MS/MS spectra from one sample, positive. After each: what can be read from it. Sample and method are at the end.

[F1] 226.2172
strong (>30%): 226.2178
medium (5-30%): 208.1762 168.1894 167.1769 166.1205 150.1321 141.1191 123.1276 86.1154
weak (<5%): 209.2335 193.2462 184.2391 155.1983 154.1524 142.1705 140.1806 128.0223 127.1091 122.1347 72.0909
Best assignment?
Ion formula probably C14H28NO+. This scan alone may not settle the call. RT 28.6 min.

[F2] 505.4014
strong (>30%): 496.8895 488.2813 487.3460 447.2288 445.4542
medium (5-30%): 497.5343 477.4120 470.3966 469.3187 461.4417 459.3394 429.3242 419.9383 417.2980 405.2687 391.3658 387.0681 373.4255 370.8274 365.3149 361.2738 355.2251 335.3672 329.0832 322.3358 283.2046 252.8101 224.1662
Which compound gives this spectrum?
Ion formula probably C30H53N2O4+. This scan alone may not settle the call. RT 28.2 min.

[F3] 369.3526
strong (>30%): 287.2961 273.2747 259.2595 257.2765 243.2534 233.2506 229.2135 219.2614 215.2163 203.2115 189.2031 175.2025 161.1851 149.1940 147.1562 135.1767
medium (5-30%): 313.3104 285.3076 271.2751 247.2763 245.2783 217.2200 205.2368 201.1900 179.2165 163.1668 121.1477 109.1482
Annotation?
The ion is C27H45+. This scan alone may not settle the call. Much of the strong signal is not assigned to this ion. RT 28.9 min.

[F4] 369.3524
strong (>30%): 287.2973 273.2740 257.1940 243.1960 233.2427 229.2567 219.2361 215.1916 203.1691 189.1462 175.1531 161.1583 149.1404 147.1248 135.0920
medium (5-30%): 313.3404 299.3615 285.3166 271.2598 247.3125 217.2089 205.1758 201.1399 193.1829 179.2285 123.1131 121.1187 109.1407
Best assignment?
The ion is C27H45+. This scan alone may not settle the call. Much of the strong signal is not assigned to this ion. RT 28.4 min.

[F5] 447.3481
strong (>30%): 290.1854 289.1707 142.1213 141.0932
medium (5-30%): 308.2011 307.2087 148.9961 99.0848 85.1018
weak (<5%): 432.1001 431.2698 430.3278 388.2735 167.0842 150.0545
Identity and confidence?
Ion formula probably C28H47O4+. This scan alone may not settle the call. Much of the strong signal is not assigned to this ion. RT 28.1 min.

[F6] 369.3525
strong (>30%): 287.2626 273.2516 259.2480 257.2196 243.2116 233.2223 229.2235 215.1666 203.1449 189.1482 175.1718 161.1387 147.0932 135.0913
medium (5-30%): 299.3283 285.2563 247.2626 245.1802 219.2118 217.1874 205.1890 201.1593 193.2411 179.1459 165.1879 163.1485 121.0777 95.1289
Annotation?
Ion formula probably C27H45+. Much of the strong signal is not assigned to this ion. RT 28.1 min.

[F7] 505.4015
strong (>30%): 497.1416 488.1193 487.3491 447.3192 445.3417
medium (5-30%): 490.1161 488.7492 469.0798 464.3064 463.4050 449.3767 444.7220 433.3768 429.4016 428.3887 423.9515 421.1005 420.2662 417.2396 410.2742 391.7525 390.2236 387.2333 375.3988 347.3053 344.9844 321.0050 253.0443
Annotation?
Ion formula probably C30H53N2O4+. This scan alone may not settle the call. RT 28.7 min.

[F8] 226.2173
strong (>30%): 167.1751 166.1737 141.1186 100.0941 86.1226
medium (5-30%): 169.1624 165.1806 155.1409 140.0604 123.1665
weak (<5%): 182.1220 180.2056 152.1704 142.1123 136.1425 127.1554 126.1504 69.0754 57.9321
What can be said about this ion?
Ion formula probably C14H28NO+. This scan alone may not settle the call. RT 28.8 min.

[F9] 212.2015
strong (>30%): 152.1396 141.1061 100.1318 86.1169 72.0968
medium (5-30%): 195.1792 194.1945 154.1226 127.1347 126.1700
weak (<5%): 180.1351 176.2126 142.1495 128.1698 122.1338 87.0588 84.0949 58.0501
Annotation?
Ion formula probably C13H26NO+. RT 28.8 min.

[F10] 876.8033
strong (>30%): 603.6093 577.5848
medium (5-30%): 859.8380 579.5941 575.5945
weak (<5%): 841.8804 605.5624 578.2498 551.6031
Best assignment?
The ion is C55H106NO6+. This scan alone may not settle the call. RT 28.1 min.

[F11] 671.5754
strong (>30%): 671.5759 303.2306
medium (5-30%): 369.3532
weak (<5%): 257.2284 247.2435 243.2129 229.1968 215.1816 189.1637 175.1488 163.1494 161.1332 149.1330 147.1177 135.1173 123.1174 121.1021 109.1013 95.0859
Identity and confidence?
A weak lead: CE 18:2, C45H76O2, [M+Na]+. RT 28.4 min.
Peaks: 671.5759 precursor | 369.3532 C27H45+ | 303.2306 C18H32NaO2+ | 161.1332 C12H17+ | 147.1177 C11H15+

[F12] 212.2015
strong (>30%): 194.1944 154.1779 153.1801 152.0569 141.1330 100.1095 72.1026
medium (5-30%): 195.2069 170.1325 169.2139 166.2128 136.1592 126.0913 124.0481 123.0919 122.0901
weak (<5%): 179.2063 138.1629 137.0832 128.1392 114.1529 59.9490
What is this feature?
Ion formula probably C13H26NO+. This scan alone may not settle the call. RT 28.6 min.

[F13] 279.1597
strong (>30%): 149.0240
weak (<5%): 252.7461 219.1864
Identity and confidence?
Ion C16H23O4+, likely [M+H]+ of C16H22O4; structure open. RT 28.3 min.
Peaks: 149.0240 C8H5O3+
Chance of each structure for C16H22O4 [M+H]+: Dibutyl phthalate, CCCCOC(=O)c1ccccc1C(=O)OCCCC 0.30 | Diisobutyl phthalate, CC(C)COC(=O)c1ccccc1C(=O)OCC(C)C 0.07 | Octyl hydrogen phthalate, CCCCCCCCOC(=O)c1ccccc1C(=O)O 0.06 | not listed 0.57

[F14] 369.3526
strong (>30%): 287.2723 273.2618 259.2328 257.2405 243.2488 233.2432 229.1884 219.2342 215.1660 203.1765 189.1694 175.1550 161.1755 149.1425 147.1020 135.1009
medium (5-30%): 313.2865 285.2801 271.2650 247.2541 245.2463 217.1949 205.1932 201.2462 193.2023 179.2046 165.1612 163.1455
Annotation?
Ion formula probably C27H45+. This scan alone may not settle the call. Much of the strong signal is not assigned to this ion. RT 28.6 min.

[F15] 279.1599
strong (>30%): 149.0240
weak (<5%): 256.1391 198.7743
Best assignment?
Ion C16H23O4+, likely [M+H]+ of C16H22O4; structure open. RT 28.5 min.
Peaks: 149.0240 C8H5O3+
Chance of each structure for C16H22O4 [M+H]+: Dibutyl phthalate, CCCCOC(=O)c1ccccc1C(=O)OCCCC 0.30 | Diisobutyl phthalate, CC(C)COC(=O)c1ccccc1C(=O)OCC(C)C 0.07 | Octyl hydrogen phthalate, CCCCCCCCOC(=O)c1ccccc1C(=O)O 0.07 | not listed 0.56

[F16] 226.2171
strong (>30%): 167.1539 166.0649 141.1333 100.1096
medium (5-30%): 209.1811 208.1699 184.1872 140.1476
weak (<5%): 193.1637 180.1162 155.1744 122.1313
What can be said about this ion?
Ion formula probably C14H28NO+. This scan alone may not settle the call. RT 28.3 min.

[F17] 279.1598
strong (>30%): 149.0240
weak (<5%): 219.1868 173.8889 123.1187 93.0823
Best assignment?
[M+H]+ of C16H22O4; a weak lead is Dibutyl phthalate, CCCCOC(=O)c1ccccc1C(=O)OCCCC or something close to it. Likely class: Benzene and substituted derivatives. RT 28.7 min.
Peaks: 149.0240 C8H5O3+
Chance of each structure for C16H22O4 [M+H]+: Dibutyl phthalate, CCCCOC(=O)c1ccccc1C(=O)OCCCC 0.36 | Diisobutyl phthalate, CC(C)COC(=O)c1ccccc1C(=O)OCC(C)C 0.09 | Octyl hydrogen phthalate, CCCCCCCCOC(=O)c1ccccc1C(=O)O 0.07 | not listed 0.48

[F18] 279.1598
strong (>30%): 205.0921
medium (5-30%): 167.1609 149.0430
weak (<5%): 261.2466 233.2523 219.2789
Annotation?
Ion formula probably C16H23O4+. Much of the strong signal is not assigned to this ion. RT 28.2 min.

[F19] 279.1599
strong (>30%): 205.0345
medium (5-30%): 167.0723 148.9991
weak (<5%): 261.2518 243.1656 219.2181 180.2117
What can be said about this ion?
The ion is C16H23O4+. This scan alone may not settle the call. Much of the strong signal is not assigned to this ion. RT 28.5 min.

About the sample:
MS platform: LTQ Velos ETD
Run type: pooled QC
Method: LC-MS/MS lipidomics, positive mode
Dataset: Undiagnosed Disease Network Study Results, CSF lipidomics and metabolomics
